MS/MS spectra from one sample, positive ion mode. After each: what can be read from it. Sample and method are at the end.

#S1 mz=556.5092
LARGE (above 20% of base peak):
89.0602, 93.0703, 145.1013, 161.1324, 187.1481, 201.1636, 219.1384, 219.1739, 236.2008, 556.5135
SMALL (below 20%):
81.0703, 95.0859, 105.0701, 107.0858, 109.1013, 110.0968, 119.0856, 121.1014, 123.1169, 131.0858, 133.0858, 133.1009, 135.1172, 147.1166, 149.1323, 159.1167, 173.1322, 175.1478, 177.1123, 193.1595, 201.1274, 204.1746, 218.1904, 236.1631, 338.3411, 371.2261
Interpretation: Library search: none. No confident formula. Small ions: 161.1324 C12H17+, 145.1013 C11H13+, 135.1172 C10H15+, 133.0858 C6H13O3+, 131.0858 C10H11+, 123.1169 C9H15+, 121.1014 C9H13+, 119.0856 C9H11+, 110.0968 C7H12N+, 109.1013 C8H13+, 107.0858 C8H11+, 105.0701 C8H9+, 95.0859 C7H11+, 93.0703 C7H9+, 89.0602 C4H9O2+, 81.0703 C6H9+. Observed at 951 s.

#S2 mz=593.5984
LARGE (above 20% of base peak):
309.3263 [C20H41N2+], 310.3102 [C20H40NO+], 327.3369 [C20H43N2O+]
SMALL (below 20%):
593.5991 [C38H77N2O2+ (precursor)]
Interpretation: Likely CCCCCCCCCCCCCCCCCC(=O)NCCNC(=O)CCCCCCCCCCCCCCCCC or a close isomer (C38H76N2O2, [M+H]+). Observed at 952 s.
Possible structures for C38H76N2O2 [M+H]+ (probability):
- 75% CCCCCCCCCCCCCCCCCC(=O)NCCNC(=O)CCCCCCCCCCCCCCCCC
- 25% none of these

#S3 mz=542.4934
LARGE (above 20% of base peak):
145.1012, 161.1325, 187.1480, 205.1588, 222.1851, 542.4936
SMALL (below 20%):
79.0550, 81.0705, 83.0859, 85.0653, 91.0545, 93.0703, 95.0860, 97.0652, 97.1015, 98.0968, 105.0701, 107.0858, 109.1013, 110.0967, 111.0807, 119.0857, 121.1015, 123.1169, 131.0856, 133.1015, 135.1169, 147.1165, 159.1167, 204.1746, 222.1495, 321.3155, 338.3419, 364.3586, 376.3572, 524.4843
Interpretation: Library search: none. No confident formula. Small ions: 161.1325 C12H17+, 145.1012 C11H13+, 131.0856 C10H11+, 119.0857 C9H11+, 110.0967 C7H12N+, 107.0858 C8H11+, 105.0701 C8H9+, 98.0968 C6H12N+, 95.0860 C7H11+, 93.0703 C7H9+, 91.0545 C7H7+, 85.0653 C5H9O+, 83.0859 C6H11+, 81.0705 C6H9+. Observed at 953 s.

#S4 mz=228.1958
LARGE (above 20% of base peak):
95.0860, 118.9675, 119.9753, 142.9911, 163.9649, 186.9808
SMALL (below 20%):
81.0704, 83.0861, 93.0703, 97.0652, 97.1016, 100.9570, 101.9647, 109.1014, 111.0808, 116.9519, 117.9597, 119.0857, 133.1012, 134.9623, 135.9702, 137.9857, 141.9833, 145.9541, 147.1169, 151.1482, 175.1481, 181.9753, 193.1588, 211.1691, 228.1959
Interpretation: Ion formula probably C13H26NO2+. Much of the strong signal is not assigned to this ion. Observed at 956 s.

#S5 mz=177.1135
LARGE (above 20% of base peak):
95.0609 [C5H7N2+ (loss of C4H6N2)], 136.0871 [C7H10N3+ (loss of C2H3N)], 149.0233, 177.1135 [C9H13N4+ (precursor)]
SMALL (below 20%):
81.0453 [C4H5N2+ (loss of C5H8N2)], 82.0533, 82.0658, 83.0610 [C4H7N2+ (loss of C5H6N2)], 93.0454, 94.0533, 94.0655, 96.0687, 97.0764 [C5H9N2+ (loss of C4H4N2)], 107.0608 [C6H7N2+ (loss of C3H6N2)], 108.0559 [C5H6N3+ (loss of C4H7N)], 109.0764 [C6H9N2+ (loss of C3H4N2)], 110.0714 [C5H8N3+ (loss of C4H5N)], 111.0919, 119.0607 [C7H7N2+ (loss of C2H6N2)], 120.0560 [C6H6N3+ (loss of C3H7N)], 121.0286, 121.0762 [C7H9N2+ (loss of C2H4N2)], 122.0715 [C6H8N3+ (loss of C3H5N)], 123.0916, 124.0870 [C6H10N3+ (loss of C3H3N)], 133.0763 [C8H9N2+ (loss of CH4N2)], 134.0713 [C7H8N3+ (loss of C2H5N)], 135.0666 [C6H7N4+ (loss of C3H6)], 135.0779, 135.0919 [C8H11N2+ (loss of CH2N2)], 136.0511, 137.0947 [C7H11N3+•], 148.0872 [C8H10N3+ (loss of CH3N)], 149.0825, 150.1024 [C8H12N3+ (loss of HCN)], 160.0869 [C9H10N3+ (loss of NH3)]
Interpretation: The ion is C9H13N4+. Observed at 957 s.

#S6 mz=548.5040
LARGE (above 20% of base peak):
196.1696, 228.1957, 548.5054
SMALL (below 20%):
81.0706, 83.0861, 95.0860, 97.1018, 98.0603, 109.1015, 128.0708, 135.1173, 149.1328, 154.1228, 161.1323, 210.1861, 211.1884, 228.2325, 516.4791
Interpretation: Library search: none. Candidate ion formulas, none certain: C35H66NO3+, score 0.88. If C35H66NO3+: main product ions: 516.4791 C34H62NO2+, 228.2325 C14H30NO+, 228.1957 C13H26NO2+, 210.1861 C13H24NO+, 196.1696 C12H22NO+, 154.1228 C9H16NO+, 95.0860 C7H11+, 81.0706 C6H9+. Precursor loses CH4O to 516.4791. Observed at 958 s.

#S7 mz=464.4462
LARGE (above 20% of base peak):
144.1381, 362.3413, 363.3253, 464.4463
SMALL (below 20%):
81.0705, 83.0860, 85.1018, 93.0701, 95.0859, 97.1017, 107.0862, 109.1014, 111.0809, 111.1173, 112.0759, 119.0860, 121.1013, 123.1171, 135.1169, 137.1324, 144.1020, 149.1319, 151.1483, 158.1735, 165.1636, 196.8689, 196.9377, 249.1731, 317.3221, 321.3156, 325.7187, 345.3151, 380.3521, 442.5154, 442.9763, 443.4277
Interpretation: Ion formula probably C30H58NO2+. Observed at 958 s.

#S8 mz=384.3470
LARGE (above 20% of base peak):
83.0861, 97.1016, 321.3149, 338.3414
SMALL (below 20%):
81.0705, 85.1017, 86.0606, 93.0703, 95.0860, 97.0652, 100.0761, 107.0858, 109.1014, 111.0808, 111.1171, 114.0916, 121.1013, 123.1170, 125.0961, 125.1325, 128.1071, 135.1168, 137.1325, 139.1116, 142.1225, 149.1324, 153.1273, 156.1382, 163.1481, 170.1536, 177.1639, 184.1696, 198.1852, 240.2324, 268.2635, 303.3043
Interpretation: The ion is C23H46NO3+. Observed at 959 s.

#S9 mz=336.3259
LARGE (above 20% of base peak):
81.0705 [C6H9+], 83.0861 [C6H11+], 89.0602, 95.0860 [C7H11+], 97.1016 [C7H13+], 109.1016 [C8H13+], 111.1172 [C8H15+], 121.1015 [C9H13+], 123.1171 [C9H15+], 135.1167 [C10H15+], 151.0967, 301.2890 [C22H37+ (loss of H2O + NH3)], 319.3000 [C22H39O+ (loss of NH3)], 336.3254 [C22H42NO+ (precursor)]
SMALL (below 20%):
79.0548 [C6H7+], 85.1015 [C6H13+], 93.0705 [C7H9+], 97.0652 [C6H9O+], 100.0763 [C5H10NO+], 105.0704 [C8H9+], 107.0860 [C8H11+], 111.0807 [C7H11O+], 114.0917 [C6H12NO+], 119.0860 [C9H11+], 125.0964 [C8H13O+], 128.1072 [C7H14NO+], 133.0856, 133.1012 [C10H13+], 137.0961 [C9H13O+ (loss of C13H29N)], 137.1324 [C10H17+ (loss of C12H25NO)], 139.1115 [C9H15O+ (loss of C13H27N)], 142.1223 [C8H16NO+ (loss of C14H26)], 147.1171 [C11H15+ (loss of C11H27NO)], 149.1324 [C11H17+ (loss of C11H25NO)], 161.1325 [C12H17+ (loss of C10H25NO)], 175.1487 [C13H19+ (loss of C9H23NO)]
Interpretation: Ion formula probably C22H42NO+. Observed at 961 s.

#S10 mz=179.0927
LARGE (above 20% of base peak):
95.0608 [C5H7N2+ (loss of C3H4N2O)], 97.0401 [C4H5N2O+ (loss of C4H6N2)], 137.0822 [C6H9N4+ (loss of C2H2O)], 138.1025, 179.0931 [C8H11N4O+ (precursor)]
SMALL (below 20%):
81.0453, 82.0658, 83.0610 [C4H7N2+ (loss of C4H4N2O)], 96.0560 [C4H6N3+ (loss of C4H5NO)], 97.0764 [C5H9N2+ (loss of C3H2N2O)], 109.0763, 110.0715 [C5H8N3+ (loss of C3H3NO)], 111.0918 [C6H11N2+ (loss of C2N2O)], 112.0872, 120.0557 [C6H6N3+ (loss of C2H5NO)], 121.0761 [C7H9N2+ (loss of CH2N2O)], 122.0715 [C6H8N3+ (loss of C2H3NO)], 124.0870 [C6H10N3+ (loss of C2HNO)], 136.0869 [C7H10N3+ (loss of HNCO)], 137.1071, 138.0662 [C6H8N3O+ (loss of C2H3N)], 139.1106, 141.0658, 146.9611, 152.1178, 155.9746, 161.0822 [C8H9N4+ (loss of H2O)], 162.1023
Interpretation: C8H11N4O+; most likely C8H10N4O as [M+H]+. No structure assigned. Observed at 962 s.

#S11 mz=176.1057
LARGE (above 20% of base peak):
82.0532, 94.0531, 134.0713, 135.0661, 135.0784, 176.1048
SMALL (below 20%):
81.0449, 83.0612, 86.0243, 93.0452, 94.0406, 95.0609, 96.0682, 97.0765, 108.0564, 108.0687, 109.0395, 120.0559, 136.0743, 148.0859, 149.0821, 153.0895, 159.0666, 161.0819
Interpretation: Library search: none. No confident formula. Small ions: 149.0821 C7H9N4+, 134.0713 C7H8N3+, 120.0559 C6H6N3+. Observed at 966 s.

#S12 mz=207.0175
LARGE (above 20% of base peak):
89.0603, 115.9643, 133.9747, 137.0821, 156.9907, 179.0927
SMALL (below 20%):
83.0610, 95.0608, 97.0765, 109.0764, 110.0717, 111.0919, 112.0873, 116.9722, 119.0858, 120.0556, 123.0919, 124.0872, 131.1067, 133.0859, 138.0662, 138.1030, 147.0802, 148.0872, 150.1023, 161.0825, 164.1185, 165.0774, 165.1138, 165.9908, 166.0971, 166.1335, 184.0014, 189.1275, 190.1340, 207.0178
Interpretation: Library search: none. No confident formula. Small ions: 95.0608 C5H7N2+, 83.0610 C4H7N2+. Observed at 966 s.

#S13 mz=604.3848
LARGE (above 20% of base peak):
87.0446 [C4H7O2+], 177.1273 [C12H17O+], 207.1015 [C12H15O3+], 263.1639 [C16H23O3+]
SMALL (below 20%):
117.0908, 121.0648 [C8H9O+], 163.0753 [C10H11O2+], 219.1378 [C14H19O2+], 475.2329
Interpretation: Likely Cc1cc(CCC(=O)OCCOCCOCCOC(=O)CCc2cc(C)c(O)c(C(C)(C)C)c2)cc(C(C)(C)C)c1O (C34H50O8, [M+NH4]+). Observed at 967 s.
Possible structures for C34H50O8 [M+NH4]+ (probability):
- 84% Cc1cc(CCC(=O)OCCOCCOCCOC(=O)CCc2cc(C)c(O)c(C(C)(C)C)c2)cc(C(C)(C)C)c1O
- 16% none of these

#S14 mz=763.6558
LARGE (above 20% of base peak):
154.1226 [C9H16NO+], 186.1488 [C10H20NO2+]
SMALL (below 20%):
95.0860, 109.1014 [C8H13+], 137.0965, 226.1804, 362.2694, 394.2952 [C23H40NO4+], 426.3214 [C24H44NO5+], 474.4312, 506.4568 [C32H60NO3+]
Interpretation: Ion formula probably C46H87N2O6+. Observed at 970 s.

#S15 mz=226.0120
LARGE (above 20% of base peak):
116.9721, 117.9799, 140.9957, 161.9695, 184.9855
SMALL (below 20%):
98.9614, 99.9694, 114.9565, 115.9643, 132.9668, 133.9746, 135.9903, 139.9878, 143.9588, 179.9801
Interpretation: Reads as inorganic or metal-containing ion. Observed at 971 s.

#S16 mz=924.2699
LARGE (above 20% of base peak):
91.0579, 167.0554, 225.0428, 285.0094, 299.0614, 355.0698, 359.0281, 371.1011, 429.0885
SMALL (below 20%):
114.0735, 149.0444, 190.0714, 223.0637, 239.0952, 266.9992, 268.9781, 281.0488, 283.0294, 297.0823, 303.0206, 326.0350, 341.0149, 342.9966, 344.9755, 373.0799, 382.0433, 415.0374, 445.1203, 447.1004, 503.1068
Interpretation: Reads as siloxane background ion. Observed at 974 s.

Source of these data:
Study organism: Microbiota
MS platform: Q Exactive
Material: coral reef dissolved organic matter
Method: Q Exactive
Title: 190325 TX CU18 MCSMAC MeOH H20 FA
Tags: DOM, Coral Reef
MassIVE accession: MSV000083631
